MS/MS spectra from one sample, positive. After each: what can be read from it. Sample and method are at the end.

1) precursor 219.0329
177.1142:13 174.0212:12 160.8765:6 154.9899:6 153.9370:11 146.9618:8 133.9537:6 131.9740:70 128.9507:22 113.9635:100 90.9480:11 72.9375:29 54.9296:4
Reads as inorganic or metal-containing ion. Retention time: 9.3 min.

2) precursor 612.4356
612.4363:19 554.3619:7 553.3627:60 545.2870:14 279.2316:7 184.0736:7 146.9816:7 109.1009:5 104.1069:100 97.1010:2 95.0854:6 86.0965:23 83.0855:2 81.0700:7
Best ion formula, uncertain: C32H64NNaO6P+. Likely class: Glycerophospholipids. This ion alone may not settle the call. Retention time: 9.3 min.
Annotated peaks: 81.0700 C6H9+ | 86.0965 C5H12N+ | 95.0854 C7H11+ | 104.1069 C5H14NO+ | 109.1009 C8H13+ | 146.9816 C2H5NaO4P+ | 279.2316 C18H31O2+ | 553.3627 C29H55NaO6P+ (loss of C3H9N) | 612.4363 C32H64NNaO6P+ precursor

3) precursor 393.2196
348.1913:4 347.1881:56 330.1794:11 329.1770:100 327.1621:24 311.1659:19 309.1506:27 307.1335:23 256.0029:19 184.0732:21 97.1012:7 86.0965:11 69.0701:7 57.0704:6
Low-mass fragments fit 97.1012 C7H13+, 86.0965 C5H12N+, 69.0701 C5H9+, 57.0704 C4H9+. Formula: undetermined. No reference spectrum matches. Retention time: 9.3 min.

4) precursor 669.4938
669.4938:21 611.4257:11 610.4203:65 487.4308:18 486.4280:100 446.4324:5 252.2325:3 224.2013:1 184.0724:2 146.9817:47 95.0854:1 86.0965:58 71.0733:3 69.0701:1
Best ion formula, uncertain: C35H71N2NaO6P+. Likely class: Sphingolipids. Retention time: 9.3 min.
Annotated peaks: 86.0965 C5H12N+ | 146.9817 C2H5NaO4P+ | 446.4324 C28H57NNaO+ | 486.4280 C30H57NNaO2+ | 610.4203 C32H62NNaO6P+ (loss of C3H9N) | 669.4938 C35H71N2NaO6P+ precursor

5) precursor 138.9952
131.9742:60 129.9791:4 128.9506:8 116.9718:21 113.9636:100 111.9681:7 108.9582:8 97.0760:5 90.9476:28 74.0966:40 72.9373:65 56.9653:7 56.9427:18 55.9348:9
Reads as inorganic or metal-containing ion. Retention time: 9.3 min.

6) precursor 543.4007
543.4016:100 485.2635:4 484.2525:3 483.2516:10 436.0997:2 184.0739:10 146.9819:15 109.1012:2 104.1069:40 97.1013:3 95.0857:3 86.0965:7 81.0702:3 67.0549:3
Low-mass fragments fit 109.1012 C8H13+, 104.1069 C5H14NO+, 97.1013 C7H13+, 95.0857 C7H11+, 86.0965 C5H12N+, 81.0702 C6H9+, 67.0549 C5H7+. Commonly read as 104.1069 (choline), though other structures fit. Formula: undetermined. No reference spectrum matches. Retention time: 9.4 min.

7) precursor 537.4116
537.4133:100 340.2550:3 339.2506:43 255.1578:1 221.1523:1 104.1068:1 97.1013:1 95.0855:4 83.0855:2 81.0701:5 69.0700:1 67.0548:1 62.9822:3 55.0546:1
Low-mass fragments fit 95.0855 C7H11+, 81.0701 C6H9+. Formula: undetermined. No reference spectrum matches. Retention time: 9.4 min.

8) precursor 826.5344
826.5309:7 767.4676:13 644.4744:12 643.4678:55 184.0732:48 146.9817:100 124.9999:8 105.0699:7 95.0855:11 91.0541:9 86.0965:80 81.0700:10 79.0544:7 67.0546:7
C46H78NNaO8P+; most likely C46H78NO8P as [M+Na]+. No structure assigned. Retention time: 9.4 min.
Annotated peaks: 67.0546 C5H7+ | 79.0544 C6H7+ | 81.0700 C6H9+ | 86.0965 C5H12N+ | 91.0541 C7H7+ | 95.0855 C7H11+ | 105.0699 C8H9+ | 146.9817 C2H5NaO4P+ | 826.5309 C46H78NNaO8P+ precursor

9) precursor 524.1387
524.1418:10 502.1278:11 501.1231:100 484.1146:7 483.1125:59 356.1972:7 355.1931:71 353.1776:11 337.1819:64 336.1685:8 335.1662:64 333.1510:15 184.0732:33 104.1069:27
Low-mass fragments fit 104.1069 C5H14NO+. Commonly read as 104.1069 (choline), though other structures fit. Formula: undetermined. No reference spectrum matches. Retention time: 9.4 min.

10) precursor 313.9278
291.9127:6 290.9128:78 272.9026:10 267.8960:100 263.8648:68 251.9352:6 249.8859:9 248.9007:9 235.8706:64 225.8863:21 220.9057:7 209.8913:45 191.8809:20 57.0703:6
Reads as inorganic or metal-containing ion. Retention time: 9.4 min.

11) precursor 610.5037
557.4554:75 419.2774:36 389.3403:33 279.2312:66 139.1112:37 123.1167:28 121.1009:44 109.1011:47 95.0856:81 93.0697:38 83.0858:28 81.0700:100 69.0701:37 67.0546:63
Tentatively the lipid FA 36:4;O4 (C36H64O6, [M+NH4]+). Retention time: 9.5 min.
Annotated peaks: 67.0546 C5H7+ | 69.0701 C5H9+ | 81.0700 C6H9+ | 83.0858 C6H11+ | 93.0697 C7H9+ | 95.0856 C7H11+ | 109.1011 C8H13+ | 121.1009 C9H13+ | 123.1167 C9H15+ | 139.1112 C9H15O+ | 279.2312 C18H31O2+ | 389.3403 C26H45O2+ | 557.4554 C36H61O4+ (loss of 2 H2O + NH3)

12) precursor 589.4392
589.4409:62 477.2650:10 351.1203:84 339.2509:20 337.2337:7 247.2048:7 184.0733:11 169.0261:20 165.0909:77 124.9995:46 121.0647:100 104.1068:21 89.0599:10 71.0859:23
Low-mass fragments fit 121.0647 C8H9O+, 104.1068 C5H14NO+, 89.0599 C4H9O2+, 71.0859 C5H11+. Commonly read as 104.1068 (choline), though other structures fit. Formula: undetermined. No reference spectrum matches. Retention time: 9.5 min.

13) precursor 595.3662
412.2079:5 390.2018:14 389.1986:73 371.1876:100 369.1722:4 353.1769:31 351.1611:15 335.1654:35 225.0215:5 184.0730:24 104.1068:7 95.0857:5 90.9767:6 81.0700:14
Low-mass fragments fit 104.1068 C5H14NO+, 81.0700 C6H9+. Formula: undetermined. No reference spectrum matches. Retention time: 9.5 min.

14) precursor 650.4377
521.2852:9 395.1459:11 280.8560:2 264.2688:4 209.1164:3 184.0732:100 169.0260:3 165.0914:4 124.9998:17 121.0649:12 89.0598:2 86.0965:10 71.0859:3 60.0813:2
C33H65NO9P+; most likely C33H64NO9P as [M+H]+. No structure assigned. Retention time: 9.5 min.
Annotated peaks: 86.0965 C5H12N+ | 121.0649 C8H9O+ | 124.9998 C2H6O4P+ | 184.0732 C5H15NO4P+ | 264.2688 C18H34N+ | 395.1459 C16H28O9P+ | 521.2852 C25H46O9P+

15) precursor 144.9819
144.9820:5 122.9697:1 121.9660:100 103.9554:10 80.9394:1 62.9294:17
Reads as inorganic or metal-containing ion. Retention time: 9.6 min.

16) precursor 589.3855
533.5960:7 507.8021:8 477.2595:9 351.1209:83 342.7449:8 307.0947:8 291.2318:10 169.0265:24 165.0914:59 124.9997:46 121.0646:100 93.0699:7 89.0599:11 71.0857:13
C31H58O8P+; most likely C31H57O8P as [M+H]+. No structure assigned. Retention time: 9.6 min.
Annotated peaks: 71.0857 C5H11+ | 93.0699 C7H9+ | 121.0646 C8H9O+ | 124.9997 C2H6O4P+ | 165.0914 C10H13O2+ | 169.0265 C4H10O5P+ | 291.2318 C19H31O2+ | 307.0947 C12H20O7P+ | 351.1209 C14H24O8P+ | 477.2595 C23H42O8P+

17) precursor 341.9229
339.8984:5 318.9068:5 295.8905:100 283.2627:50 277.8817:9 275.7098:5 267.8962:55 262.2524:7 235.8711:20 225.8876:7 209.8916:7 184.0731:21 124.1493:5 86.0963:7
Reads as inorganic or metal-containing ion. Retention time: 9.6 min.

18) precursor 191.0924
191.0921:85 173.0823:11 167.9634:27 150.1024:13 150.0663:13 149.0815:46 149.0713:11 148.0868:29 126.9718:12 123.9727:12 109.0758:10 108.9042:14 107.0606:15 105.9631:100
Best ion formula, uncertain: C9H11N4O+. This spectrum alone may not be enough to confirm it. Retention time: 9.6 min.

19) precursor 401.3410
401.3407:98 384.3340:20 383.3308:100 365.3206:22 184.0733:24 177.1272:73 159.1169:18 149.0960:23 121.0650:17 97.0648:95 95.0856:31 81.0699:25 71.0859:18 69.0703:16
[M+H]+ of C27H44O2; best candidate, uncertain: 7-alpha-hydroxy-4-cholesten-3-one, CC(C)CCCC(C)C1CCC2C3C(O)CC4=CC(=O)CCC4(C)C3CCC12C. Retention time: 9.7 min.
Candidates for C27H44O2 [M+H]+, with the chance of each: 7-alpha-hydroxy-4-cholesten-3-one, CC(C)CCCC(C)C1CCC2C3C(O)CC4=CC(=O)CCC4(C)C3CCC12C: 0.52 | CC(C)CCCC(C)C1CC(O)C2C3CC=C4CC(=O)CCC4(C)C3CCC12C: 0.08 | CC(C)CCCC(C)C1CCC2C3CC(O)C4=CC(=O)CCC4(C)C3CCC12C: 0.06 | CC(C)CCCC(C)C1CCC2C3CCC4=CC(=O)CCC4(C)C3C(O)CC12C: 0.05 | CC(C)CCCC(C)C1CCC2C3CCC4=CC(=O)CC(O)C4(C)C3CCC12C: 0.04 | other: 0.25
Annotated peaks: 69.0703 C5H9+ | 71.0859 C5H11+ | 81.0699 C6H9+ | 95.0856 C7H11+ | 97.0648 C6H9O+ | 121.0650 C8H9O+ | 149.0960 C10H13O+ | 159.1169 C12H15+ | 177.1272 C12H17O+ | 365.3206 C27H41+ (loss of 2 H2O) | 383.3308 C27H43O+ (loss of H2O) | 401.3407 C27H45O2+ precursor

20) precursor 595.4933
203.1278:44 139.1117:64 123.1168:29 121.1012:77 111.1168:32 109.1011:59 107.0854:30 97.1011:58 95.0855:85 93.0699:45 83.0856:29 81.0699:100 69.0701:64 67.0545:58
C36H67O6+; most likely C36H66O6 as [M+H]+. No structure assigned. Retention time: 9.7 min.
Annotated peaks: 67.0545 C5H7+ | 69.0701 C5H9+ | 81.0699 C6H9+ | 83.0856 C6H11+ | 93.0699 C7H9+ | 95.0855 C7H11+ | 97.1011 C7H13+ | 107.0854 C8H11+ | 109.1011 C8H13+ | 111.1168 C8H15+ | 121.1012 C9H13+ | 123.1168 C9H15+ | 139.1117 C9H15O+ | 203.1278 C10H19O4+

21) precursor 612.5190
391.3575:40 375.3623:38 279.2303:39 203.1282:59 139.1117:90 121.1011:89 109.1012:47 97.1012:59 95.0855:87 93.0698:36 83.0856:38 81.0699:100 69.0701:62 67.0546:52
Best ion formula, uncertain: C36H70NO6+. Retention time: 9.7 min.
Annotated peaks: 67.0546 C5H7+ | 69.0701 C5H9+ | 81.0699 C6H9+ | 83.0856 C6H11+ | 93.0698 C7H9+ | 95.0855 C7H11+ | 97.1012 C7H13+ | 109.1012 C8H13+ | 121.1011 C9H13+ | 139.1117 C9H15O+ | 203.1282 C10H19O4+ | 375.3623 C26H47O+ | 391.3575 C26H47O2+

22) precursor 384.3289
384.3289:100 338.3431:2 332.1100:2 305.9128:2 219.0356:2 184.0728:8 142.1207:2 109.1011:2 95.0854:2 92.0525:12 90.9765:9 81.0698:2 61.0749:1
Low-mass fragments fit 109.1011 C8H13+, 95.0854 C7H11+, 81.0698 C6H9+. Formula: undetermined. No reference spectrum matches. Retention time: 9.8 min.

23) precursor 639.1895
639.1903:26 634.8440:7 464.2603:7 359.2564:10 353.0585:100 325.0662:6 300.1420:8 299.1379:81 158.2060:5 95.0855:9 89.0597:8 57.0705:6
Low-mass fragments fit 95.0855 C7H11+, 89.0597 C4H9O2+, 57.0705 C4H9+. Formula: undetermined. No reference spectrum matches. Retention time: 9.8 min.

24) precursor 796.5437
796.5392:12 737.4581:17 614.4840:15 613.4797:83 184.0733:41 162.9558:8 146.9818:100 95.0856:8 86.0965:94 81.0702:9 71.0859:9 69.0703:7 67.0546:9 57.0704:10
Probably PC 34:2;O, C42H80NO9P, as [M+Na]+. Retention time: 9.9 min.
Annotated peaks: 57.0704 C4H9+ | 67.0546 C5H7+ | 69.0703 C5H9+ | 71.0859 C5H11+ | 81.0702 C6H9+ | 86.0965 C5H12N+ | 95.0856 C7H11+ | 146.9818 C2H5NaO4P+ | 796.5392 C42H80NNaO9P+ precursor

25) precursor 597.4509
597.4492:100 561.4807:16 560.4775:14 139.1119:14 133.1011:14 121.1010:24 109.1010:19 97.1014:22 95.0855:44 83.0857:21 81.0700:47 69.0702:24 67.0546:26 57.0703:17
Tentative formulas, best first: C38H61O5+, score 0.78. If C38H61O5+: assigned ions: 139.1119 C9H15O+, 133.1011 C10H13+, 121.1010 C9H13+, 109.1010 C8H13+, 97.1014 C7H13+, 95.0855 C7H11+, 83.0857 C6H11+, 81.0700 C6H9+, 69.0702 C5H9+, 67.0546 C5H7+, 57.0703 C4H9+. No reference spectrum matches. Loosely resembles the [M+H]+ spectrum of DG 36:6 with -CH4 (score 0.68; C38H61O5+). Retention time: 9.9 min.

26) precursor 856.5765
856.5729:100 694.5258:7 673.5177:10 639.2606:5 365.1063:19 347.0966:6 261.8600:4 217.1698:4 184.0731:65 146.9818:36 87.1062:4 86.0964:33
Losses from the precursor: C6H10O5 to 694.5258. Low-mass fragments fit 86.0964 C5H12N+. Formula: undetermined. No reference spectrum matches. Retention time: 9.9 min.

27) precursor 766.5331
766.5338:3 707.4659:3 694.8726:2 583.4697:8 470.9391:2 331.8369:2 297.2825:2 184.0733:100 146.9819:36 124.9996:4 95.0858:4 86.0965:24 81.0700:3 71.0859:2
Best ion formula, uncertain: C41H78NNaO8P+. This ion alone may not settle the call. Retention time: 9.9 min.
Annotated peaks: 86.0965 C5H12N+ | 146.9819 C2H5NaO4P+ | 766.5338 C41H78NNaO8P+ precursor

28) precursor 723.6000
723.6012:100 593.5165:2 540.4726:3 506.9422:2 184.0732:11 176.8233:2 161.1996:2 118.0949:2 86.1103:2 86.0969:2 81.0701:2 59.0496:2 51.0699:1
Low-mass fragments fit 86.0969 C5H12N+, 81.0701 C6H9+, 59.0496 C3H7O+. Formula: undetermined. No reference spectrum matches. Retention time: 9.9 min.

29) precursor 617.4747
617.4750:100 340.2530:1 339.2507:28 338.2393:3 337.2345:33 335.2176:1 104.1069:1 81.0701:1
Best ion formula, uncertain: C36H66NaO6+. Retention time: 9.9 min.
Annotated peaks: 337.2345 C18H34NaO4+ | 339.2507 C18H36NaO4+ | 617.4750 C36H66NaO6+ precursor

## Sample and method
Organism or sample type: Homo sapiens
Acquired on: Q Exactive
Material: serum (NIST SRM 1950)
Dose: dilution factor 1
Extract: 80% ethanol
Method: Kinetex 1.7 um C18
Project: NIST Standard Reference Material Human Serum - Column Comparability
